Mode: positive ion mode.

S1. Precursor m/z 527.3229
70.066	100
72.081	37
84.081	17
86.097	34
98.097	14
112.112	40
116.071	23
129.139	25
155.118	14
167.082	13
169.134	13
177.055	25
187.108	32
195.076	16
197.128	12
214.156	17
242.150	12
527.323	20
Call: Fragments with one fitting formula: 169.134 C9H17N2O+, 167.082 C8H11N2O2+, 155.118 C8H15N2O+, 129.139 C7H17N2+, 116.071 C5H10NO2+, 112.112 C7H14N+, 98.097 C6H12N+, 86.097 C5H12N+, 84.081 C5H10N+, 72.081 C4H10N+, 70.066 C4H8N+. No confident formula. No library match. RT = 130 s

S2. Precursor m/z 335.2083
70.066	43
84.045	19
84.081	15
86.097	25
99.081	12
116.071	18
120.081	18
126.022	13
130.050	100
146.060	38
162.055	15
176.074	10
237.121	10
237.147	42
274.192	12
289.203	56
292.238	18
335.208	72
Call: Neutral losses: CH2O2 to 289.203. Formula candidates: C17H27N4O3+ (score 0.78, explains 82%). The first would be C17H26N4O3 as [M+H]+. Assuming C17H27N4O3+: peaks explained: 289.203 C16H25N4O+, 274.192 C16H24N3O+, 162.055 C9H8NO2+, 146.060 C9H8NO+, 130.050 C5H8NO3+, 120.081 C8H10N+, 116.071 C5H10NO2+, 99.081 C6H11O+, 86.097 C5H12N+, 84.081 C5H10N+, 84.045 C4H6NO+, 70.066 C4H8N+. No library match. RT = 130 s

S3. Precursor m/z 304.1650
72.081	83	C4H10N+
93.070	11	C7H9+
107.086	15	C8H11+
135.081	20	C9H11O+
144.081	15	C10H10N+
159.092	39	C10H11N2+
163.076	20	C10H11O2+
188.071	85	C11H10NO2+
193.123	13	C12H17O2+
197.045	16
202.108	14
205.097	56	C11H13N2O2+ (C5H9NO lost)
233.154	33	C15H21O2+ (CHN3O lost)
251.165	29
269.175	100
270.179	18
287.093	11
287.139	23	C16H19N2O3+ (NH3 lost)
Call: [M+H]+ of C16H21N3O3; probably Val-trp, CC(C)C(N)C(=O)NC(Cc1c[nH]c2ccccc12)C(=O)O or a near isomer. Likely class: Carboxylic acids and derivatives. Estimated probability 0.78. RT = 133 s.
Candidates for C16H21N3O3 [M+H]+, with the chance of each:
Val-trp, CC(C)C(N)C(=O)NC(Cc1c[nH]c2ccccc12)C(=O)O (0.78)
2-(2-aminopentanoylamino)-3-(1H-indol-3-yl)propanoic acid, CCCC(N)C(=O)NC(Cc1c[nH]c2ccccc12)C(=O)O (0.04)
none of these (0.18)

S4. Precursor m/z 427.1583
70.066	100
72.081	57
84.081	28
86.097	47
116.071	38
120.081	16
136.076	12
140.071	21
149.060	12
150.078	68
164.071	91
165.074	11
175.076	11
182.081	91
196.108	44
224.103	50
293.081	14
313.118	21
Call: Fragments with one fitting formula: 150.078 C6H8N5+, 140.071 C7H10NO2+, 136.076 C8H10NO+, 120.081 C8H10N+, 116.071 C5H10NO2+, 86.097 C5H12N+, 84.081 C5H10N+, 72.081 C4H10N+, 70.066 C4H8N+. Formula candidates: C16H23N6O8+ (score 0.11, explains 97%). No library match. RT = 135 s

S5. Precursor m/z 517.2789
70.066	65	C4H8N+
72.081	39	C4H10N+
74.060	10	C3H8NO+
84.081	23	C5H10N+
86.097	39	C5H12N+
110.071	14	C5H8N3+
116.071	15	C5H10NO2+
120.081	24	C8H10N+
130.065	11	C9H8N+
174.055	11	C10H8NO2+
179.071	14	C10H11O3+
181.050	20
202.050	16	C11H8NO3+
213.124	12	C10H17N2O3+
225.076	17	C12H12NNaO2+•
226.084	10	C12H13NNaO2+
273.043	24
517.279	100	C28H38N4NaO4+ (precursor)
Call: C28H38N4NaO4+; most likely C28H38N4O4 as [M+Na]+. No structure assigned. Another ion of the same compound would help confirm this. Estimated probability 0.90. RT = 136 s

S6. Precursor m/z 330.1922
60.081	10	C3H10N+
70.066	19	C4H8N+
72.081	8	C4H10N+
84.081	11	C5H10N+
85.029	32	C4H5O2+
86.097	12	C5H12N+
88.040	7	C3H6NO2+
95.086	7	C7H11+
105.034	7	C7H5O+
105.070	7	C8H9+
123.081	27	C8H11O+
136.076	45	C8H10NO+
137.079	9
149.060	100	C9H9O2+
151.076	32	C9H11O2+
157.097	7
169.086	8	C9H13O3+
330.192	41	C16H28NO6+ (precursor)
Call: Ion formula C16H28NO6+; adduct and structure open. Estimated probability 0.91. RT = 136 s

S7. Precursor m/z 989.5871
56.050	4
70.065	6	C4H8N+
84.081	15	C5H10N+
98.097	9	C6H12N+
100.076	17	C5H10NO+
112.112	16	C7H14N+
129.139	4
155.118	11	C8H15N2O+
169.134	3
225.091	5	C15H13O2+
255.101	4
271.096	6	C16H15O4+
421.212	5	C25H29N2O4+
452.255	5	C26H34N3O4+
466.272	14
478.269	3
495.297	100
496.300	28
Call: C56H77N8O8+; most likely C28H38N4O4 as [2M+H]+. No structure assigned. Another ion of the same compound would help confirm this. Estimated probability 0.85. RT = 136 s

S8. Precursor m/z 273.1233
70.066	34	C4H8N+
71.050	25	C4H7O+
79.055	19	C6H7+
81.070	20	C6H9+
84.081	44	C5H10N+
97.065	19	C6H9O+
107.086	19	C8H11+
116.071	25	C5H10NO2+
125.096	62	C8H13O+
133.101	19	C10H13+
168.138	28
182.118	22
209.108	43	C14H13N2+ (CH2O2 + H2O lost)
219.138	33
228.124	21
255.113	100	C15H15N2O2+ (H2O lost)
256.191	32
273.124	31	C15H17N2O3+ (precursor)
Call: C15H17N2O3+; most likely C15H16N2O3 as [M+H]+. No structure assigned. Estimated probability 0.88. RT = 138 s

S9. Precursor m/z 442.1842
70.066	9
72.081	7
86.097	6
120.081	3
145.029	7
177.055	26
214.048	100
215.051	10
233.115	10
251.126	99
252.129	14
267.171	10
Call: Fragments with one fitting formula: 86.097 C5H12N+, 72.081 C4H10N+, 70.066 C4H8N+. No confident formula. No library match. RT = 140 s

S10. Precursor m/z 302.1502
70.066	27	C4H8N+
84.081	9	C5H10N+
86.097	32	C5H12N+
114.055	26	C5H8NO2+
116.071	28	C5H10NO2+
130.065	12	C9H8N+
132.081	22	C9H10N+
143.118	5	C7H15N2O+
144.081	14	C10H10N+
144.102	8	C7H14NO2+
159.092	100	C10H11N2+
160.095	10
170.060	25	C11H8NO+
171.077	9	C7H11N2O3+
257.129	6	C15H17N2O2+ (CH3NO lost)
285.124	55	C16H17N2O3+ (NH3 lost)
286.127	9
302.151	8	C16H20N3O3+ (precursor)
Call: [M+H]+ of C16H19N3O3; probably trp-pro, NC(Cc1c[nH]c2ccccc12)C(=O)N1CCCC1C(=O)O or a near isomer. Likely class: Carboxylic acids and derivatives. Estimated probability 0.78. RT = 142 s.
Candidates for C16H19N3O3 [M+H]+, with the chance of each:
trp-pro, NC(Cc1c[nH]c2ccccc12)C(=O)N1CCCC1C(=O)O (0.78)
none of these (0.22)

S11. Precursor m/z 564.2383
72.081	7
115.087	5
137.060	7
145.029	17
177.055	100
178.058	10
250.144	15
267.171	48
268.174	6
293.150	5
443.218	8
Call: Fragments with one fitting formula: 137.060 C8H9O2+, 72.081 C4H10N+. Formula candidates: C27H38N3O8S+ (score 0.40, explains 95%). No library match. RT = 144 s

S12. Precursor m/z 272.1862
70.066	52
81.070	28	C6H9+
84.081	61
93.070	33	C7H9+
105.070	24	C8H9+
107.049	28	C7H7O+
111.081	38	C7H11O+
123.081	100	C8H11O+
133.101	27	C10H13+
137.060	29	C8H9O2+
139.076	25	C8H11O2+
165.055	34
168.138	29	C10H18NO+
191.070	26
193.123	56	C12H17O2+ (C2H9NO2 lost)
195.138	31	C12H19O2+ (C2H7NO2 lost)
221.117	81
239.128	39
Call: Tentative composition C14H26NO4+. Estimated probability 0.76. RT = 145 s

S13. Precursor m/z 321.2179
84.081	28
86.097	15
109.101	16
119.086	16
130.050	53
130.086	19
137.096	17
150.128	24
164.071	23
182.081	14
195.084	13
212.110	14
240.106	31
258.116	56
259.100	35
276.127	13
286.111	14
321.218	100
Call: Fragments with one fitting formula: 150.128 C10H16N+, 137.096 C9H13O+, 130.086 C6H12NO2+, 130.050 C5H8NO3+, 119.086 C9H11+, 109.101 C8H13+, 86.097 C5H12N+, 84.081 C5H10N+. No confident formula. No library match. RT = 147 s

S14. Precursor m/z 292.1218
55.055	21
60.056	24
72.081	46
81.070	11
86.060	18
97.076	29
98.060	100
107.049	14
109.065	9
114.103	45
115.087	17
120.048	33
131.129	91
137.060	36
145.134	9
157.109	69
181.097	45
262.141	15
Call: Fragments with one fitting formula: 114.103 C5H12N3+, 109.065 C7H9O+, 107.049 C7H7O+, 98.060 C5H8NO+, 97.076 C5H9N2+, 86.060 C4H8NO+, 81.070 C6H9+, 72.081 C4H10N+, 55.055 C4H7+. No confident formula. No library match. RT = 148 s

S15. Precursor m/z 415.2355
70.066	25	C4H8N+
72.081	57	C4H10N+
84.081	5	C5H10N+
86.097	19	C5H12N+
116.071	5	C5H10NO2+
123.044	25	C7H7O2+
124.076	7	C7H10NO+
146.060	9	C9H8NO+
163.039	6	C9H7O3+
165.055	19	C9H9O3+
169.097	8	C8H13N2O2+
188.071	20	C11H10NO2+
229.155	11	C11H21N2O3+
236.128	100	C13H18NO3+
237.160	5	C13H21N2O2+
253.155	72	C13H21N2O3+
356.161	6	C19H22N3O4+ (C3H9N lost)
415.234	48	C22H31N4O4+ (precursor)
Call: Tentative composition C22H31N4O4+. A better scan would help confirm this. Estimated probability 0.67. RT = 149 s

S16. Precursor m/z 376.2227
70.066	15	C4H8N+
84.081	10	C5H10N+
86.097	72	C5H12N+
87.100	4
100.076	3
116.071	100	C5H10NO2+
117.074	6
120.081	67	C8H10N+
121.084	6
233.165	49	C14H21N2O+
234.169	7
252.139	3
261.160	15	C15H21N2O2+
263.139	5	C14H19N2O3+
315.171	9	C18H23N2O3+ (C2H7NO lost)
316.174	5
Call: Tentatively Leu-Phe-Pro, CC(C)CC(N)C(=O)NC(Cc1ccccc1)C(=O)N1CCCC1C(=O)O or a related isomer (C20H29N3O4, [M+H]+). Estimated probability 0.52. RT = 149 s.
Candidates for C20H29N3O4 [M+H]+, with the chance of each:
Leu-Phe-Pro, CC(C)CC(N)C(=O)NC(Cc1ccccc1)C(=O)N1CCCC1C(=O)O (0.07)
Ile-Phe-Pro, CCC(C)C(N)C(=O)NC(Cc1ccccc1)C(=O)N1CCCC1C(=O)O (0.03)
none of these (0.90)

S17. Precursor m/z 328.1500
69.070	13	C5H9+
70.066	16	C4H8N+
85.029	13	C4H5O2+
86.060	13	C4H8NO+
86.097	51	C5H12N+
99.055	27	C4H7N2O+
109.101	24	C8H13+
127.050	14	C5H7N2O2+
135.117	14	C10H15+
141.066	22	C6H9N2O2+
169.061	50	C7H9N2O3+
172.072	36	C6H10N3O3+
197.056	27	C8H9N2O4+
214.082	60	C8H12N3O4+
222.160	12	C12H20N3O+
240.134	30	C11H18N3O3+ (C3H4O3 lost)
282.145	100	C13H20N3O4+ (CH2O2 lost)
283.149	16
Call: C14H22N3O6+; most likely C14H21N3O6 as [M+H]+. No structure assigned. Estimated probability 0.79. RT = 149 s

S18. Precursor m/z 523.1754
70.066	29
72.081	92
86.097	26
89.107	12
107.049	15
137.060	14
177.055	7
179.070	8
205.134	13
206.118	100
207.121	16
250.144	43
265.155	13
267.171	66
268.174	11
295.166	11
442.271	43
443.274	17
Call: Fragments with one fitting formula: 137.060 C8H9O2+, 107.049 C7H7O+, 89.107 C4H13N2+, 86.097 C5H12N+, 72.081 C4H10N+, 70.066 C4H8N+. Formula candidates: C24H31N2O9S+ (score 0.31, explains 82%). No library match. RT = 150 s

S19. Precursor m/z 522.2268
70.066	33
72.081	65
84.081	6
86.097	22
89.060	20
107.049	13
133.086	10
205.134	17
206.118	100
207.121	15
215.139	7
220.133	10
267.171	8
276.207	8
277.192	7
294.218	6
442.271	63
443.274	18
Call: Neutral losses: SO3 to 442.271. Fragments with one fitting formula: 133.086 C6H13O3+, 107.049 C7H7O+, 89.060 C4H9O2+, 86.097 C5H12N+, 84.081 C5H10N+, 72.081 C4H10N+, 70.066 C4H8N+. Formula candidates: C25H36N3O7S+ (score 0.09, explains 95%). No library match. RT = 151 s

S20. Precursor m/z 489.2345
70.066	73	C4H8N+
72.081	16	C4H10N+
84.081	12	C5H10N+
86.097	34	C5H12N+
88.076	33	C4H10NO+
98.096	18	C6H12N+
112.087	12	C5H10N3+
113.071	27	C5H9N2O+
116.071	77	C5H10NO2+
120.081	64	C8H10N+
137.060	13	C8H9O2+
145.061	22	C5H9N2O3+
147.124	13	C5H15N4O+
199.144	100	C10H19N2O2+
227.139	57	C11H19N2O3+
255.102	12	C16H15O3+
263.139	27	C14H19N2O3+
297.113	13	C18H17O4+
Call: Tentative composition C24H33N4O7+. Another ion of the same compound would help confirm this. Estimated probability 0.71. RT = 158 s

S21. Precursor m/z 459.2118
55.055	5	C4H7+
70.066	9	C4H8N+
72.081	50	C4H10N+
84.081	4	C5H10N+
86.097	14	C5H12N+
89.060	4
89.107	8	C4H13N2+
98.060	52	C5H8NO+
115.087	100	C5H11N2O+
116.071	4	C5H10NO2+
116.090	6
118.086	19	C5H12NO2+
137.060	10	C8H9O2+
206.118	3
250.144	8	C14H20NO3+
267.171	17	C14H23N2O3+
369.184	5
459.213	5	C24H31N2O7+ (precursor)
Call: Tentative composition C24H31N2O7+. A better scan would help confirm this. Estimated probability 0.57. RT = 159 s

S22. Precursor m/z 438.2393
72.081	52	C4H10N+
86.097	8	C5H12N+
120.081	21	C8H10N+
147.044	93	C9H7O2+
201.055	24	C12H9O3+
203.070	8	C12H11O3+
203.118	8	C12H15N2O+
204.102	100	C12H14NO2+
205.106	10
221.129	10	C12H17N2O2+
249.112	33	C14H17O4+
256.061	13	C14H10NO4+
275.176	15	C16H23N2O2+
292.202	49	C16H26N3O2+
293.206	10
323.091	15
422.160	9
438.239	27	C25H32N3O4+ (precursor)
Call: Tentatively Dicoumaroyl Spermidine, O=C(C=Cc1ccc(O)cc1)NCCCCNCCCNC(=O)C=Cc1ccc(O)cc1 or a related isomer (C25H31N3O4, [M+H]+). Estimated probability 0.60. RT = 160 s.
Candidates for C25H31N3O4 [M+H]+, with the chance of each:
Dicoumaroyl Spermidine, O=C(C=Cc1ccc(O)cc1)NCCCCNCCCNC(=O)C=Cc1ccc(O)cc1 (0.50)
O=C1CC(c2ccc(O)cc2)NCCCN(C(=O)C=Cc2ccc(O)cc2)CCCCN1 (0.09)
O=C1CC(c2ccc(O)cc2)NCCCCN(C(=O)C=Cc2ccc(O)cc2)CCCN1 (in silico) (0.03)
none of these (0.38)

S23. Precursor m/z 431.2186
70.065	31	C4H8N+
72.081	100	C4H10N+
85.029	18	C4H5O2+
86.097	82	C5H12N+
107.049	21	C7H7O+
116.071	16	C5H10NO2+
121.065	13	C8H9O+
123.044	16	C7H7O2+
137.060	22	C8H9O2+
202.050	17	C11H8NO3+
220.134	71	C13H18NO2+
224.090	15
236.129	60	C13H18NO3+
237.160	65	C13H21N2O2+
250.145	14	C14H20NO3+
253.155	43	C13H21N2O3+
267.171	17	C14H23N2O3+
401.207	50	C22H29N2O5+ (CH2O lost)
Call: C23H31N2O6+; most likely C23H30N2O6 as [M+H]+. No structure assigned. Estimated probability 0.76. RT = 161 s

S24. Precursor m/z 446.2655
72.081	79	C4H10N+
107.049	21	C7H7O+
123.044	20	C7H7O2+
149.060	9	C9H9O2+
165.055	12	C9H9O3+
219.150	6	C13H19N2O+
220.134	100	C13H18NO2+
221.137	16
235.144	7	C13H19N2O2+
236.128	97	C13H18NO3+
237.132	15
237.160	74	C13H21N2O2+
238.164	12
253.155	72	C13H21N2O3+
254.159	10
275.055	7
401.208	90	C22H29N2O5+ (C2H7N lost)
402.211	24
Call: Tentative composition C24H36N3O5+. Estimated probability 0.83. RT = 161 s

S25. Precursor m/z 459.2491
70.066	87	C4H8N+
72.081	74	C4H10N+
84.081	18	C5H10N+
86.060	25	C4H8NO+
86.097	49	C5H12N+
107.049	17	C7H7O+
130.123	100	C7H16NO+
137.060	59	C8H9O2+
177.055	21	C10H9O3+
206.118	72	C12H16NO2+
222.113	52	C12H16NO3+
248.128	22	C14H18NO3+
250.144	41	C14H20NO3+
266.139	25	C14H20NO4+
267.171	37	C14H23N2O3+
293.187	16	C16H25N2O3+
295.202	19	C16H27N2O3+
311.197	22	C16H27N2O4+
Call: Tentative composition C25H35N2O6+. Estimated probability 0.53. RT = 166 s

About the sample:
Sample origin: Mus musculus
Mass spectrometer: Q Exactive
Study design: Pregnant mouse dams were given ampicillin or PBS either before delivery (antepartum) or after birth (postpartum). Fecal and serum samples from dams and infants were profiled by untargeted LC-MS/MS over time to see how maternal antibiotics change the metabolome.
Material: feces
Method: C18 positive mode DDA Q Exactive
Study: Maternal Infant Mouse Antibiotics
